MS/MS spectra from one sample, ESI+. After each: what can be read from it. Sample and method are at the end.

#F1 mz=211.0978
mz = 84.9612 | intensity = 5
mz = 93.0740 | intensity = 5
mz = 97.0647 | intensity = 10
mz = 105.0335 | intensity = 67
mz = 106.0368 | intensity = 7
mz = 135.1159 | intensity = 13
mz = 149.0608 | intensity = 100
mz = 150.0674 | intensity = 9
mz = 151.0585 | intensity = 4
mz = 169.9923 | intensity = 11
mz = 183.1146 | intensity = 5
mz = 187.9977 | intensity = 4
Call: Likely formula C11H14O4 ([M+H]+, ion C11H15O4+). This scan alone may not settle the call. RT 0.8 min.
Possible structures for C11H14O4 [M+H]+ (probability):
2-(2-Hydroxyethoxy)ethyl benzoate, O=C(OCCOCCO)c1ccccc1, p=18%
other, p=82%
Assigned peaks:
97.0647 = C6H9O+
105.0335 = C7H5O+
149.0608 = C9H9O2+ loss of C2H6O2

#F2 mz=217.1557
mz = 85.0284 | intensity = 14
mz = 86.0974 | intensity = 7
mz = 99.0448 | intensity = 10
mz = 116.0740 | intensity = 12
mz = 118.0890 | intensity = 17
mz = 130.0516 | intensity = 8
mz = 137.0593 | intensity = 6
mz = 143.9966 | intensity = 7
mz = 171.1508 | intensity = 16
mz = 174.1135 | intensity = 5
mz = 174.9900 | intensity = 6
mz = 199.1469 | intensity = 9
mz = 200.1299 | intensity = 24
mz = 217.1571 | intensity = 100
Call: Likely formula C10H20N2O3 ([M+H]+, ion C10H21N2O3+). RT 0.8 min.

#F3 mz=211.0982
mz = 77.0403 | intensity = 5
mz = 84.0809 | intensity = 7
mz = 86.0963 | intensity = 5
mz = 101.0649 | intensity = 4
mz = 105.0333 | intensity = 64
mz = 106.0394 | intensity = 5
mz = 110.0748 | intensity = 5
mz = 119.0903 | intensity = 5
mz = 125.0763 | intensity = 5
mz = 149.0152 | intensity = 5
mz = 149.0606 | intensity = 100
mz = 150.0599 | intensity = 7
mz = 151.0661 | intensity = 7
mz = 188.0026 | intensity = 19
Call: Likely formula C11H14O4 ([M+H]+, ion C11H15O4+). RT 0.8 min.
Possible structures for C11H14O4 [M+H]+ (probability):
2-(2-Hydroxyethoxy)ethyl benzoate, O=C(OCCOCCO)c1ccccc1, p=38%
2-(methoxymethoxy)ethyl benzoate, COCOCCOC(=O)c1ccccc1, p=4%
other, p=58%
Assigned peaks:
105.0333 = C7H5O+
149.0606 = C9H9O2+ loss of C2H6O2

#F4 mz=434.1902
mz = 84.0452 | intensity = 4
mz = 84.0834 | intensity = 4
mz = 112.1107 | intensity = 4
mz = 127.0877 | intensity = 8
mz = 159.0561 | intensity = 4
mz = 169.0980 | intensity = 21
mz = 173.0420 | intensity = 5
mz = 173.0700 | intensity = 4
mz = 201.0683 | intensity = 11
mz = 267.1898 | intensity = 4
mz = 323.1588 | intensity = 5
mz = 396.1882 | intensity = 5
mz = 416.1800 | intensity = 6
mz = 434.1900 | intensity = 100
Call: Neutral losses: H2O to 416.1800. Fragments with one fitting formula: 127.0877 C6H11N2O+, 84.0452 C4H6NO+. Ranked ion formulas (unconfirmed): C22H26F2N3O4+ (score 0.16, explains 79%). RT 0.8 min.

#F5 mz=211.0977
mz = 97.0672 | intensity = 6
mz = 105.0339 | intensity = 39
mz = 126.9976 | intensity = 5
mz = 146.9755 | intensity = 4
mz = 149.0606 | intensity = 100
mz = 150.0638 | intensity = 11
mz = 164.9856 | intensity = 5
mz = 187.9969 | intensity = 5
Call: Likely formula C11H14O4 ([M+H]+, ion C11H15O4+). This scan alone may not settle the call. RT 0.8 min.
Possible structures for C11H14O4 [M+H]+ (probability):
2-(2-Hydroxyethoxy)ethyl benzoate, O=C(OCCOCCO)c1ccccc1, p=18%
other, p=82%
Assigned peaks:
105.0339 = C7H5O+
149.0606 = C9H9O2+ loss of C2H6O2

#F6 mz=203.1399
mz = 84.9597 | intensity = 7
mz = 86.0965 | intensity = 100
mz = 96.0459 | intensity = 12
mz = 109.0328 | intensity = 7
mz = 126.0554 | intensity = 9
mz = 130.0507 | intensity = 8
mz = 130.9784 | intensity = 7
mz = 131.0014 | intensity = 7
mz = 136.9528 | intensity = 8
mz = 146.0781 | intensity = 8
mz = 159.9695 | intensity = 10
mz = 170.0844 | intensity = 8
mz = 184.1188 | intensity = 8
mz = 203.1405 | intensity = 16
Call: Likely formula C9H18N2O3 ([M+H]+, ion C9H19N2O3+). Likely class: Carboxylic acids and derivatives. RT 0.8 min.
Assigned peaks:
86.0965 = C5H12N+
126.0554 = C6H8NO2+ loss of C3H11NO
130.0507 = C5H8NO3+ loss of C4H11N
203.1405 = precursor

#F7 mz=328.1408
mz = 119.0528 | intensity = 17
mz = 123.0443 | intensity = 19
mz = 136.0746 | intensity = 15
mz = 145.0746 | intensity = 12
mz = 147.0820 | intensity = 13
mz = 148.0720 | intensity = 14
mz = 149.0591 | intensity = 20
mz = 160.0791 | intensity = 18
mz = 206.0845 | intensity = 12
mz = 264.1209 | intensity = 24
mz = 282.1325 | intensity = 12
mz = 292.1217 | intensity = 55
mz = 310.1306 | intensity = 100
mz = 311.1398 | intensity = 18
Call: Tentative composition C15H22NO7+. This scan alone may not settle the call. RT 0.8 min.

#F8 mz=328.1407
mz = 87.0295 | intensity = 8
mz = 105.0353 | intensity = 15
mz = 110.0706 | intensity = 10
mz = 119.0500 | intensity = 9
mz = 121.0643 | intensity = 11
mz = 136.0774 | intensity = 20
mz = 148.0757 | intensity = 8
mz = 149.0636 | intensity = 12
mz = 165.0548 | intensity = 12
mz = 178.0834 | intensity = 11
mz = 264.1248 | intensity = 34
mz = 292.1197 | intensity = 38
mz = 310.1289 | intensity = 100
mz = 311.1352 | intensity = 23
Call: Likely formula C15H21NO7 ([M+H]+, ion C15H22NO7+). RT 0.8 min.
Assigned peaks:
119.0500 = C8H7O+
121.0643 = C8H9O+
148.0757 = C9H10NO+
165.0548 = C9H9O3+
264.1248 = C14H18NO4+ loss of CH2O2 + H2O
292.1197 = C15H18NO5+ loss of 2 H2O
310.1289 = C15H20NO6+ loss of H2O

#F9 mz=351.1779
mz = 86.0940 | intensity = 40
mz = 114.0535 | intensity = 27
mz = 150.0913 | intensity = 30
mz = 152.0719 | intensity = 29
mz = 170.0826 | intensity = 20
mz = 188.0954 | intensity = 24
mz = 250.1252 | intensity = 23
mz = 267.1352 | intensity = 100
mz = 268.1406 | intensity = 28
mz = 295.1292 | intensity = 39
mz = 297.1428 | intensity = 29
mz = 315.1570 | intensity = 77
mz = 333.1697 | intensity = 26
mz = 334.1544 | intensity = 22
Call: Tentative composition C14H27N2O8+. This scan alone may not settle the call. RT 0.9 min.
Assigned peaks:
150.0913 = C9H12NO+
152.0719 = C8H10NO2+
170.0826 = C8H12NO3+
188.0954 = C11H12N2O+•
267.1352 = C13H19N2O4+ loss of CH8O4
315.1570 = C14H23N2O6+ loss of 2 H2O

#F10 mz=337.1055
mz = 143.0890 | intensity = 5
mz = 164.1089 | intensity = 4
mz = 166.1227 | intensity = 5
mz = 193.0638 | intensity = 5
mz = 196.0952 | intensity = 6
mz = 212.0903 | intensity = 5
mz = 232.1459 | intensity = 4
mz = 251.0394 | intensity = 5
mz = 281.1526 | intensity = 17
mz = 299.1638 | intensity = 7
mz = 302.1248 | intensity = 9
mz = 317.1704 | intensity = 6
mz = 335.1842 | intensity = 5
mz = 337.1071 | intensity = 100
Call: Tentative composition C18H18NaO5+. This ion alone may not settle the call. RT 0.9 min.

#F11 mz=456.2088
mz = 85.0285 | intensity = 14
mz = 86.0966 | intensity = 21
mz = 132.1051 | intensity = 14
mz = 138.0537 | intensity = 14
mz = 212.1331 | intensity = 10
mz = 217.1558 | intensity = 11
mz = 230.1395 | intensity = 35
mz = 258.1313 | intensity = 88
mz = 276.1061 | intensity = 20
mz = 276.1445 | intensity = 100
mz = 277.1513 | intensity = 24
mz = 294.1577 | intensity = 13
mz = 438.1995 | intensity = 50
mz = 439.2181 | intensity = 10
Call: Likely formula C18H33NO12 ([M+H]+, ion C18H34NO12+). RT 0.9 min.
Possible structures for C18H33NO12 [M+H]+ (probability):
CC(C)CC(NCC1(O)OCC(O)C(OC2OC(CO)C(O)C(O)C2O)C1O)C(=O)O, p=19%
CC(C)CC(NCC1(O)OC(CO)C(OC2OC(CO)C(O)C(O)C2O)C1O)C(=O)O, p=4%
other, p=77%
Assigned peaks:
85.0285 = C4H5O2+
86.0966 = C5H12N+
230.1395 = C11H20NO4+
276.1445 = C12H22NO6+
294.1577 = C12H24NO7+
438.1995 = C18H32NO11+ loss of H2O

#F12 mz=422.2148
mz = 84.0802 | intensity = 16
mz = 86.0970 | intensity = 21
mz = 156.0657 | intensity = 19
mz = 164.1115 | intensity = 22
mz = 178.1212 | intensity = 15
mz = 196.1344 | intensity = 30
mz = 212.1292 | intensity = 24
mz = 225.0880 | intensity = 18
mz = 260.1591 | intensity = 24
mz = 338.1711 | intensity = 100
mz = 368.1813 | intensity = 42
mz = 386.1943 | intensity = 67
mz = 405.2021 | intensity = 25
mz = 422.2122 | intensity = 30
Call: Neutral losses: 2 H2O to 386.1943, 3 H2O to 368.1813. Fragments with one fitting formula: 86.0970 C5H12N+, 84.0802 C5H10N+. RT 0.9 min.

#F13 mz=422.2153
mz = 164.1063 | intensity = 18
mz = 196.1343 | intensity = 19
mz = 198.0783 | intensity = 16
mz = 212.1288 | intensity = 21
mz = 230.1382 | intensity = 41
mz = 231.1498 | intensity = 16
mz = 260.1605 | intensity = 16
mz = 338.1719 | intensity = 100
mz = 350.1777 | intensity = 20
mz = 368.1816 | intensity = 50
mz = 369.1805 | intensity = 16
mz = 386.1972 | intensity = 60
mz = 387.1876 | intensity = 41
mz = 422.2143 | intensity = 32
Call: Neutral losses: 3 H2O to 368.1816, C6H10O5 to 260.1605. RT 0.9 min.

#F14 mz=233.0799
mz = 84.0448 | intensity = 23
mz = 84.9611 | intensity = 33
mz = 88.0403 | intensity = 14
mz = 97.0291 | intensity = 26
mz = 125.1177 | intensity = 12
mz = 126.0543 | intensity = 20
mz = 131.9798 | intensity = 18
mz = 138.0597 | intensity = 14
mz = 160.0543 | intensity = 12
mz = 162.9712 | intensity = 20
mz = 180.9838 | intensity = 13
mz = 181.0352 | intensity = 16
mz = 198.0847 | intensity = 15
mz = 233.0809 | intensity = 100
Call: Tentative composition C11H14NaO4+. This ion alone may not settle the call. Much of the strong signal is not assigned to this ion. RT 0.9 min.

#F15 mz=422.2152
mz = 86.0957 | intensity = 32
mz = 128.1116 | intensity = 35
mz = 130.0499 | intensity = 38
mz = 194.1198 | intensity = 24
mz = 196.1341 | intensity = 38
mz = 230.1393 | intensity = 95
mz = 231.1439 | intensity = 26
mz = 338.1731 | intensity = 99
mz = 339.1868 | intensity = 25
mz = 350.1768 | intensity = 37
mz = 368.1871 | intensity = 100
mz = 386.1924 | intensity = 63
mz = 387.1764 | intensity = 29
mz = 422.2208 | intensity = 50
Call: Neutral losses: H2O + NH3 to 387.1764, 2 H2O to 386.1924. Fragments with one fitting formula: 130.0499 C5H8NO3+, 86.0957 C5H12N+. RT 0.9 min.

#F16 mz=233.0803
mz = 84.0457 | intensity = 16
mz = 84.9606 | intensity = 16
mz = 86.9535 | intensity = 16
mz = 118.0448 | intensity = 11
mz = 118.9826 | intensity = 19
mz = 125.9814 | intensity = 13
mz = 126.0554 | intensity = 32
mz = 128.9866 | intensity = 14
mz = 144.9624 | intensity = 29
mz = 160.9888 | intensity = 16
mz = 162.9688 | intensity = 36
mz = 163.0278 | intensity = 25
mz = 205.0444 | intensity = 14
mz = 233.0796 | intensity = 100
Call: Fragments with one fitting formula: 84.0457 C4H6NO+. RT 0.9 min.

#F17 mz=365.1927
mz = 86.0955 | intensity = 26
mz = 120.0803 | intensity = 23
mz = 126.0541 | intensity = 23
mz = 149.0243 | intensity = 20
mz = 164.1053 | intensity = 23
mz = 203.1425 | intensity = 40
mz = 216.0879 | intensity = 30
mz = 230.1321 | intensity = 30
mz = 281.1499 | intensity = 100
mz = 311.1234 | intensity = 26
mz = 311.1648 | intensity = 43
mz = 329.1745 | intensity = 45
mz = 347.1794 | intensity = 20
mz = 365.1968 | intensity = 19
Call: Tentative composition C15H29N2O8+. This scan alone may not settle the call. RT 0.9 min.

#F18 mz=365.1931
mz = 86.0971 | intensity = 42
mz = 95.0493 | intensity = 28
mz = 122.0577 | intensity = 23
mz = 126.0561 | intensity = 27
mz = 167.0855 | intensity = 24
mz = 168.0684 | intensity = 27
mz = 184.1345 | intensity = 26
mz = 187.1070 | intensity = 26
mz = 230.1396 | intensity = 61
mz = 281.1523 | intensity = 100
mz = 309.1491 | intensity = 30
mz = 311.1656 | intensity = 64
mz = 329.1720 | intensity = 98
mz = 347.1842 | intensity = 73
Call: Tentative composition C15H29N2O8+. This scan alone may not settle the call. RT 0.9 min.
Assigned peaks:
86.0971 = C5H12N+
95.0493 = C6H7O+
126.0561 = C6H8NO2+
167.0855 = C13H11+
168.0684 = C11H8N2+•
184.1345 = C10H18NO2+
230.1396 = C11H20NO4+
281.1523 = C14H21N2O4+ loss of CH8O4
329.1720 = C15H25N2O6+ loss of 2 H2O
347.1842 = C15H27N2O7+ loss of H2O

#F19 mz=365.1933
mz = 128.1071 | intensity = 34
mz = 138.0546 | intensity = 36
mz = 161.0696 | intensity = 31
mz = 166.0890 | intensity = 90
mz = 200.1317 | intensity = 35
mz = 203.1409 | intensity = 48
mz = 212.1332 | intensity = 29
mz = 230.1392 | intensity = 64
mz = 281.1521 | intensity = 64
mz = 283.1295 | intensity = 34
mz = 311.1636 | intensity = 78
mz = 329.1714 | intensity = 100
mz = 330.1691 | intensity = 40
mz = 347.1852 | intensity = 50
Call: Tentative composition C15H29N2O8+. RT 1.0 min.
Assigned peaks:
128.1071 = C7H14NO+
138.0546 = C7H8NO2+
200.1317 = C13H16N2+•
203.1409 = C9H19N2O3+
230.1392 = C11H20NO4+
281.1521 = C14H21N2O4+ loss of CH8O4
283.1295 = C13H19N2O5+ loss of C2H10O3
329.1714 = C15H25N2O6+ loss of 2 H2O

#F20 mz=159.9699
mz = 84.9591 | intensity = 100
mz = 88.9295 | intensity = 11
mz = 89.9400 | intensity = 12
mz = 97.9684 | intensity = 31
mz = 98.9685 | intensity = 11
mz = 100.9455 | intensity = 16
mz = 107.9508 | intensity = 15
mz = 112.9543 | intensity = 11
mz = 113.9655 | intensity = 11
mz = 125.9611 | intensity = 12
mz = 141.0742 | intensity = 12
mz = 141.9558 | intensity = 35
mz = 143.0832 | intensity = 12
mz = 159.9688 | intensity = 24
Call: Tentative composition C4H2NO4S+. This scan alone may not settle the call. Much of the strong signal is not assigned to this ion. RT 1.0 min.

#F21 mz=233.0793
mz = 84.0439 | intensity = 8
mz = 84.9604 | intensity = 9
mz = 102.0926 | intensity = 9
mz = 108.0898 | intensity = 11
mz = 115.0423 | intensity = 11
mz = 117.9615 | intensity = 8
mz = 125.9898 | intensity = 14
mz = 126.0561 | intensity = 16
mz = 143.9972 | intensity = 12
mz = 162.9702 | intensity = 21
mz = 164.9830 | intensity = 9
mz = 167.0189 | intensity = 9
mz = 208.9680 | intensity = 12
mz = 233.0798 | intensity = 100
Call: Fragments with one fitting formula: 126.0561 C6H8NO2+, 102.0926 C5H12NO+, 84.0439 C4H6NO+. RT 1.0 min.

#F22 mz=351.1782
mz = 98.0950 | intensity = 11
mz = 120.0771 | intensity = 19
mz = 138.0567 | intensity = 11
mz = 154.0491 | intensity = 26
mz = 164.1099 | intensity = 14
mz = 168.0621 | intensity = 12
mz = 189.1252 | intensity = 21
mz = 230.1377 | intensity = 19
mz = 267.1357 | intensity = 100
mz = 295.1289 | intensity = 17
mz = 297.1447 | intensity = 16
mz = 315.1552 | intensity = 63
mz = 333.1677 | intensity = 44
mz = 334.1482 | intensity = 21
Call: Tentative composition C14H27N2O8+. RT 1.0 min.
Assigned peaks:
189.1252 = C8H17N2O3+
267.1357 = C13H19N2O4+ loss of CH8O4
297.1447 = C14H21N2O5+ loss of 3 H2O
315.1552 = C14H23N2O6+ loss of 2 H2O
333.1677 = C14H25N2O7+ loss of H2O

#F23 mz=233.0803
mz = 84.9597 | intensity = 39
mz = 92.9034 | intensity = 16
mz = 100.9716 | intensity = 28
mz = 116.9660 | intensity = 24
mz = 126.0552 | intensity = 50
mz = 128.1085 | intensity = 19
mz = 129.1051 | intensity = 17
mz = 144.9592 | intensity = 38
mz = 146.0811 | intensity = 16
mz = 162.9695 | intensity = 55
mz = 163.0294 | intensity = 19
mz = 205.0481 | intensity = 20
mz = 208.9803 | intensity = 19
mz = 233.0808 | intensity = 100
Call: Neutral losses: C2H4 to 205.0481. Fragments with one fitting formula: 128.1085 C7H14NO+. RT 1.0 min.

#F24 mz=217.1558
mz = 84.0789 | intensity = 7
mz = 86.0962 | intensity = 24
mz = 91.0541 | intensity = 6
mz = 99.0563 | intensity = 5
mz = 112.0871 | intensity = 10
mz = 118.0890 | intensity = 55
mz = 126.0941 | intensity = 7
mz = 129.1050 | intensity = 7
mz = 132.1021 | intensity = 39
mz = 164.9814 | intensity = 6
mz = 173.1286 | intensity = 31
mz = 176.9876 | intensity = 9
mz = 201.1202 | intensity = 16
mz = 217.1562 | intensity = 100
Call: Ion formula C10H21N2O3+; adduct and structure open. This scan alone may not settle the call. RT 1.0 min.

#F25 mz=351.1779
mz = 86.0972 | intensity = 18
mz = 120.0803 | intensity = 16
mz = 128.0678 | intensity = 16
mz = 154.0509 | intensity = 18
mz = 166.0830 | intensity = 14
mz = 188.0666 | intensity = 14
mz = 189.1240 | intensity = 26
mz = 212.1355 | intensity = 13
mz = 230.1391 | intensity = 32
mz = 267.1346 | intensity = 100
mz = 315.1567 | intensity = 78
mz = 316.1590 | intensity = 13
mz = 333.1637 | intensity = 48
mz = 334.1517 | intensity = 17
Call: Tentative composition C14H27N2O8+. RT 1.0 min.
Assigned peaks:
86.0972 = C5H12N+
120.0803 = C8H10N+
154.0509 = C7H8NO3+
189.1240 = C8H17N2O3+
230.1391 = C11H20NO4+
267.1346 = C13H19N2O4+ loss of CH8O4
315.1567 = C14H23N2O6+ loss of 2 H2O
334.1517 = C14H24NO8+ loss of NH3

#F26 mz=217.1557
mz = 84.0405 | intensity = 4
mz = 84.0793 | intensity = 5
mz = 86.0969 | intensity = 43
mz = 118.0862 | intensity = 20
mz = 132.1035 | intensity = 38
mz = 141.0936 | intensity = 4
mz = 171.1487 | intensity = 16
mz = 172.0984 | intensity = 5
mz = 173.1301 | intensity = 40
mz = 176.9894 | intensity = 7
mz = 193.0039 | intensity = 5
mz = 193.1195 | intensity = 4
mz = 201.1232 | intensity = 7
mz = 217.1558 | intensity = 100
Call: Ion formula C10H21N2O3+; adduct and structure open. This scan alone may not settle the call. RT 1.0 min.
Assigned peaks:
86.0969 = C5H12N+
118.0862 = C5H12NO2+ loss of C5H9NO
171.1487 = C9H19N2O+ loss of CH2O2
172.0984 = C8H14NO3+ loss of C2H7N
173.1301 = C8H17N2O2+ loss of C2H4O
201.1232 = C9H17N2O3+ loss of CH4
217.1558 = precursor

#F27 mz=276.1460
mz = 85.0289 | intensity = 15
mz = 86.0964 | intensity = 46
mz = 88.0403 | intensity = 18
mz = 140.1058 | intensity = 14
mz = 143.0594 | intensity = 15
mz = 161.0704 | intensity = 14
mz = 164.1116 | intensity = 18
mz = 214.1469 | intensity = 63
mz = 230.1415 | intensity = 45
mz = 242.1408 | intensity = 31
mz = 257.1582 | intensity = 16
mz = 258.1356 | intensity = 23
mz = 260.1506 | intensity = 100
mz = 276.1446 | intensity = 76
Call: Tentative composition C12H22NO6+. RT 1.0 min.

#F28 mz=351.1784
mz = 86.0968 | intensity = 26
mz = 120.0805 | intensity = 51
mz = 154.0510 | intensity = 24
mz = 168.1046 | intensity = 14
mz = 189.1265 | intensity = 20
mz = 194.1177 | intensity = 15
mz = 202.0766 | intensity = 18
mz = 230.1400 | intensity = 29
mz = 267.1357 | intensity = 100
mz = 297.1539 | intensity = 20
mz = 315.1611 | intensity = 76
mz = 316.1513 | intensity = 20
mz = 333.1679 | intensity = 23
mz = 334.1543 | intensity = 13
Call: Tentative composition C14H27N2O8+. This scan alone may not settle the call. RT 1.0 min.
Assigned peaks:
86.0968 = C5H12N+
120.0805 = C8H10N+
154.0510 = C7H8NO3+
194.1177 = C11H16NO2+
230.1400 = C11H20NO4+
267.1357 = C13H19N2O4+ loss of CH8O4
297.1539 = C12H25O8+ loss of C2H2N2
333.1679 = C14H25N2O7+ loss of H2O

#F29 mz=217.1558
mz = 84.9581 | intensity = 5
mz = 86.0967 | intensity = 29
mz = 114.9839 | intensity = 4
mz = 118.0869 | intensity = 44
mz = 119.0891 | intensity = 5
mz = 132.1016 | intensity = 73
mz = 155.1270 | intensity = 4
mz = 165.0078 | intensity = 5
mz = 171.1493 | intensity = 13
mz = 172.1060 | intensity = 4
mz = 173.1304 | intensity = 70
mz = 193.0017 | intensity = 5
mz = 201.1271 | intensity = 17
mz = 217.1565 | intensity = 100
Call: Ion formula C10H21N2O3+; adduct and structure open. This scan alone may not settle the call. RT 1.1 min.
Assigned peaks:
86.0967 = C5H12N+
118.0869 = C5H12NO2+ loss of C5H9NO
132.1016 = C6H14NO2+ loss of C4H7NO
171.1493 = C9H19N2O+ loss of CH2O2
217.1565 = precursor

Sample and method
Organism: Homo sapiens
Instrument: maXis
Extract: ethanol extraction
Recent antibiotic use: Never
Clinical group: rotavirus vaccine responder
Material: stool
Data set: CMI - UVA Fecal Metabolomics 10.11.2018
Keywords: CMI, GNPS, Fecal, Metabolomics
